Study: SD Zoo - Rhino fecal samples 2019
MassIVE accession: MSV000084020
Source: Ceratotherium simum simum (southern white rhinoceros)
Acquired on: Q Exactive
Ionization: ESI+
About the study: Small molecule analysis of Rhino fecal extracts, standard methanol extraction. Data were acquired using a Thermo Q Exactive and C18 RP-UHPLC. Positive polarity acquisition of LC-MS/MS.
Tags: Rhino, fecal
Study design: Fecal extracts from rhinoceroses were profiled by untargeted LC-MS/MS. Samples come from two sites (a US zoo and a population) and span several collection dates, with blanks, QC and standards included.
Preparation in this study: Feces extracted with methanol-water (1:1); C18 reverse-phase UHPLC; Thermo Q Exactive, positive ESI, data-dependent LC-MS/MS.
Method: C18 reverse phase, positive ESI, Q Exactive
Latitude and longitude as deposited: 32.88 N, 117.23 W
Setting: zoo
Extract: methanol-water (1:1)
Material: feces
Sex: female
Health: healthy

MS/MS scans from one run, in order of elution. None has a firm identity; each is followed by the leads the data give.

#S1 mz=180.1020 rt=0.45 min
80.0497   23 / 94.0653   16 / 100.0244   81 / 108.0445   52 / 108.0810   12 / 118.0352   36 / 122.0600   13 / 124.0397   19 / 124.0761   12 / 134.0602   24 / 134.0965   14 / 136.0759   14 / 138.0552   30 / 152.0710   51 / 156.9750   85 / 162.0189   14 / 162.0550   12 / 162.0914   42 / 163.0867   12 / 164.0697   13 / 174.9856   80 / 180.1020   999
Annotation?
Composition C10H14NO2+; not identified further.

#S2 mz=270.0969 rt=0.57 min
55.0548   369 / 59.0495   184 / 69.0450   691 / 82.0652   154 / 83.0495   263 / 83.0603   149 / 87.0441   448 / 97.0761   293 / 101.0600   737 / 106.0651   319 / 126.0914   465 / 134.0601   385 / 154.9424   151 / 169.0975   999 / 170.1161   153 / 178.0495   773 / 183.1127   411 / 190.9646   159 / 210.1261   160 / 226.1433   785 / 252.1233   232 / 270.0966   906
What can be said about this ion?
Low-mass fragments fit 126.0914 C7H12NO+, 106.0651 C7H8N+, 101.0600 C5H9O2+, 97.0761 C5H9N2+, 87.0441 C4H7O2+, 83.0603 C4H7N2+, 83.0495 C5H7O+, 82.0652 C5H8N+, 69.0450 C3H5N2+, 59.0495 C3H7O+, 55.0548 C4H7+.

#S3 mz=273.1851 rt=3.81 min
55.0547   111 (C4H7+) / 67.0545   132 (C5H7+) / 81.0702   193 (C6H9+) / 95.0855   334 (C7H11+) / 100.0757   536 / 105.0702   106 (C8H9+) / 109.1012   140 (C8H13+) / 118.0862   226 / 119.0857   262 (C9H11+) / 131.0856   225 (C10H11+) / 137.0965   130 (C9H13O+) / 143.0859   105 (C11H11+) / 145.1010   290 (C11H13+) / 147.0806   124 (C10H11O+) / 155.1067   534 (C9H15O2+) / 156.1101   109 / 157.1021   111 (C12H13+) / 159.1168   107 (C12H15+) / 161.0960   207 (C11H13O+) / 171.1166   148 (C13H15+) / 255.1752   225 (C18H23O+) / 273.1855   999 (precursor)
Annotation?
Composition C18H25O2+; not identified further.

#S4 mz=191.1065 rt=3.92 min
79.0545   119 (C6H7+) / 91.0544   278 (C7H7+) / 93.0702   160 (C7H9+) / 103.0543   127 (C8H7+) / 105.0697   333 (C8H9+) / 107.0494   106 (C7H7O+) / 107.0860   155 (C8H11+) / 117.0702   365 (C9H9+) / 119.0860   140 (C9H11+) / 131.0492   133 (C9H7O+) / 131.0857   251 (C10H11+) / 139.9817   81 / 145.0646   200 (C10H9O+) / 145.1012   999 (C11H13+) / 147.1183   88 / 149.0959   81 (C10H13O+) / 163.0755   90 (C10H11O2+) / 163.1117   79 (C11H15O+) / 167.9773   84 / 173.0965   213 (C12H13O+) / 173.1327   157 / 191.1059   500 (precursor)
Which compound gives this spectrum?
Likely CCC=Cc1oc(O)c2c1CCC=C2 (C12H14O2, [M+H]+).
Candidates for C12H14O2 [M+H]+, with the chance of each: CCC=Cc1oc(O)c2c1CCC=C2, p=0.71; not listed, p=0.29

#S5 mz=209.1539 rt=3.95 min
55.0548   66 (C4H7+) / 67.0547   670 (C5H7+) / 79.0544   105 (C6H7+) / 81.0702   677 (C6H9+) / 85.0648   62 (C5H9O+) / 91.0544   66 (C7H7+) / 93.0702   216 (C7H9+) / 95.0856   999 (C7H11+) / 105.0701   66 (C8H9+) / 107.0859   293 (C8H11+) / 109.1013   168 (C8H13+) / 121.0649   73 (C8H9O+) / 131.0856   136 (C10H11+) / 135.0811   67 (C9H11O+) / 145.0286   135 / 149.0596   174 / 149.0971   97 (C10H13O+) / 149.1323   267 (C11H17+) / 173.1329   244 (C13H17+) / 177.0549   184 / 191.1430   139 (C13H19O+) / 209.1536   230 (precursor)
Annotation?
Composition C13H21O2+; not identified further. A better scan would help confirm this.

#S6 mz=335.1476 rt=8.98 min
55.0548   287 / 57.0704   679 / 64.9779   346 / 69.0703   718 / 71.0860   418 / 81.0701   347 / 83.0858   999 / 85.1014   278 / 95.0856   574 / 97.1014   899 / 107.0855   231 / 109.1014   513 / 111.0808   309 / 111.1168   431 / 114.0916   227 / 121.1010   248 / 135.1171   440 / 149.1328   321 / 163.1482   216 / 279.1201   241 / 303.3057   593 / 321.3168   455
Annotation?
Low-mass fragments fit 163.1482 C12H19+, 149.1328 C11H17+, 135.1171 C10H15+, 121.1010 C9H13+, 114.0916 C6H12NO+, 111.1168 C8H15+, 111.0808 C7H11O+, 109.1014 C8H13+, 107.0855 C8H11+, 97.1014 C7H13+, 95.0856 C7H11+, 85.1014 C6H13+, 83.0858 C6H11+, 81.0701 C6H9+, 71.0860 C5H11+, 69.0703 C5H9+, 57.0704 C4H9+, 55.0548 C4H7+.

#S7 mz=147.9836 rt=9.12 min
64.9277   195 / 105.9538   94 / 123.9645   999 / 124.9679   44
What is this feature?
Likely inorganic or metal-containing ion.
